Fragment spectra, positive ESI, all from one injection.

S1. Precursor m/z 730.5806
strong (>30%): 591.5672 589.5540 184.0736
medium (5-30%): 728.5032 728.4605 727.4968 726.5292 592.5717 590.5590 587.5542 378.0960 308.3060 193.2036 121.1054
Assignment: The ion is C41H81NO7P+. A better scan would help confirm this. (p = 0.92). Elutes at 758 s.
Peak assignments: 589.5540 C39H73O3+ (C2H8NO4P lost)

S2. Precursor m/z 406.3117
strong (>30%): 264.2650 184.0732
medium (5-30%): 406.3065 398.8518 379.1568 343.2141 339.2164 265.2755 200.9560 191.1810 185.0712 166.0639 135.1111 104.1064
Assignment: Ranked ion formulas (unconfirmed): C28H40NO+, score 0.58; C21H45NO4P+, score 0.21. Top candidate: [M+H]+ of C28H39NO. If C28H40NO+: main product ions: 264.2650 C18H34N+, 191.1810 C14H23+, 184.0732 C12H10NO+, 166.0639 C12H8N+, 104.1064 C5H14NO+. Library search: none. Elutes at 758 s.

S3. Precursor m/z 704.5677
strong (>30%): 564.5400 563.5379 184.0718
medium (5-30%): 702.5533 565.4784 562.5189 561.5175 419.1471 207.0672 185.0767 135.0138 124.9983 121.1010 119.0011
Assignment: A weak lead: PC O-31:1, C39H78NO7P, [M+H]+. A better scan would help confirm this. (p = 0.64). Elutes at 761 s.
Peak assignments: 121.1010 C9H13+; 124.9983 C2H6O4P+; 184.0718 C5H15NO4P+; 562.5189 C36H68NO3+ (C3H11O4P lost); 563.5379 C37H71O3+ (C2H8NO4P lost)

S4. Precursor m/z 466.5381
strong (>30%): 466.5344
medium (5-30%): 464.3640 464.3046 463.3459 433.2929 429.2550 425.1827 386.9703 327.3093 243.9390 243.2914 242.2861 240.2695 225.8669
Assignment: Tentative composition C32H68N+. A better scan would help confirm this. Elutes at 782 s.

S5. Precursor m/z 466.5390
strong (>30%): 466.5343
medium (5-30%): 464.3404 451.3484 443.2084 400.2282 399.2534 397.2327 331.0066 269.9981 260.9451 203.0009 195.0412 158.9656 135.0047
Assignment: Tentative composition C32H68N+. A better scan would help confirm this. Elutes at 783 s.

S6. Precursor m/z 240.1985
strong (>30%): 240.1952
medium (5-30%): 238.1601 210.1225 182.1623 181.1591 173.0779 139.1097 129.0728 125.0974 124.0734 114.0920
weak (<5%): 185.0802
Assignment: Tentative composition C14H26NO2+. A better scan would help confirm this. Elutes at 786 s.

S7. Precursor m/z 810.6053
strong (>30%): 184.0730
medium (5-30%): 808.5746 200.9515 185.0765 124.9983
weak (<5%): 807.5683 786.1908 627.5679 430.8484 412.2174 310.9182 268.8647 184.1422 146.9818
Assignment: C46H85NO8P+; most likely C46H84NO8P as [M+H]+. No structure assigned. (p = 0.97). Elutes at 800 s.
Peak assignments: 124.9983 C2H6O4P+; 184.0730 C5H15NO4P+

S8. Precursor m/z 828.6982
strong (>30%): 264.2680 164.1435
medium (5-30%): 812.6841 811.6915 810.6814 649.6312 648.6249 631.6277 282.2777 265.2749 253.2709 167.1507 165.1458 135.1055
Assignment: Likely the lipid HexCer 42:1;O3 (C48H93NO9, [M+H]+). (p = 0.74). Elutes at 817 s.
Peak assignments: 164.1435 C11H18N+; 264.2680 C18H34N+; 282.2777 C18H36NO+; 648.6249 C42H82NO3+ (C6H12O6 lost); 649.6312 C46H81O+ (C2H13NO8 lost); 810.6814 C48H92NO8+ (H2O lost)

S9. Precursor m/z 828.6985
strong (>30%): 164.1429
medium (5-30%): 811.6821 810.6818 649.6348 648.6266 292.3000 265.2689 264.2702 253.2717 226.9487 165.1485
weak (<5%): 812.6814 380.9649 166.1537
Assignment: Tentative composition C48H94NO9+. (p = 0.74). Elutes at 818 s.
Peak assignments: 164.1429 C11H18N+; 264.2702 C18H34N+; 292.3000 C20H38N+; 648.6266 C42H82NO3+ (C6H12O6 lost); 810.6818 C48H92NO8+ (H2O lost)

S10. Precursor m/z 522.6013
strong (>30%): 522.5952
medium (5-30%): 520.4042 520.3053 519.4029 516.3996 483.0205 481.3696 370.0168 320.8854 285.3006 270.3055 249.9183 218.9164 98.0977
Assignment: Tentative composition C36H76N+. A better scan would help confirm this. Elutes at 820 s.

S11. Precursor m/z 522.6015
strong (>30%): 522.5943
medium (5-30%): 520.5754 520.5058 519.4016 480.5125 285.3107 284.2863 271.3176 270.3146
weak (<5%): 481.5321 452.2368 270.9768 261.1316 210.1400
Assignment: Tentative composition C36H76N+. A better scan would help confirm this. Elutes at 829 s.

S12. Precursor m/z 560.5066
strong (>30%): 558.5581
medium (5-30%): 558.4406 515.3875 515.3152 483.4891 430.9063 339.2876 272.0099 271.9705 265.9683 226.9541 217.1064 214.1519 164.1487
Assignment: The ion is C34H67NNaO3+. Another ion of the same compound would help confirm this. Elutes at 830 s.

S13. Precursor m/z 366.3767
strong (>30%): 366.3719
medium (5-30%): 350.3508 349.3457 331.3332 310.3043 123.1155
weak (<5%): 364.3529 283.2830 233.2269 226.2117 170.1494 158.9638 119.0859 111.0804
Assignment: The ion is C24H48NO+. A better scan would help confirm this. Elutes at 834 s.

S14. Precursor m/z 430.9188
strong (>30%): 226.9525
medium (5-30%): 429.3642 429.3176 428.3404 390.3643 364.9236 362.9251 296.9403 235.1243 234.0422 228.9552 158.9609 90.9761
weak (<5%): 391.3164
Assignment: Likely inorganic or metal-containing ion. (p = 0.80). Elutes at 840 s.

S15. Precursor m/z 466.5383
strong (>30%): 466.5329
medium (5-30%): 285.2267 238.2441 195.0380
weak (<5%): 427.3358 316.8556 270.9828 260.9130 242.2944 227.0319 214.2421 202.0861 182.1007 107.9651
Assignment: Tentative composition C32H68N+. A better scan would help confirm this. Elutes at 841 s.

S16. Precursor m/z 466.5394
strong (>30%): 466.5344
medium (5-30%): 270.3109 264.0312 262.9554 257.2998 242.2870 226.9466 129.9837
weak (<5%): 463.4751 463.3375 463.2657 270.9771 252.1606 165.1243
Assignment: Tentative composition C32H68N+. A better scan would help confirm this. Elutes at 844 s.

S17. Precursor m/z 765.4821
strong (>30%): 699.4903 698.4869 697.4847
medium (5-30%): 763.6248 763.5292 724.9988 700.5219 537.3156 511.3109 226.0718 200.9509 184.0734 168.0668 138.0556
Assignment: Formula: undetermined. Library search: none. Elutes at 845 s.

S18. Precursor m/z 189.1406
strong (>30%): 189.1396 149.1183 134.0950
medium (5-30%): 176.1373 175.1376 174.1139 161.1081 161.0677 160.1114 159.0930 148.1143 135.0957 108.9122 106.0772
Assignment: C12H17N2+; most likely C12H16N2 as [M+H]+. No structure assigned. (p = 0.85). Elutes at 851 s.
Peak assignments: 134.0950 C9H12N+ (C3H5N lost); 159.0930 C10H11N2+ (C2H6 lost); 160.1114 C11H14N+ (CH3N lost); 161.1081 C10H13N2+ (C2H4 lost); 189.1396 precursor

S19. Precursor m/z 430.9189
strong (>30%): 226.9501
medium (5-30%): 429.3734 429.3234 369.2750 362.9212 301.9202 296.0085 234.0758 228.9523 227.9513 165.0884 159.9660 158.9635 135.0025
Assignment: Likely inorganic or metal-containing ion. (p = 0.80). Elutes at 855 s.

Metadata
Species: Actinomyces meyeri
Instrument: maXis
Material: biofilm extract
Project: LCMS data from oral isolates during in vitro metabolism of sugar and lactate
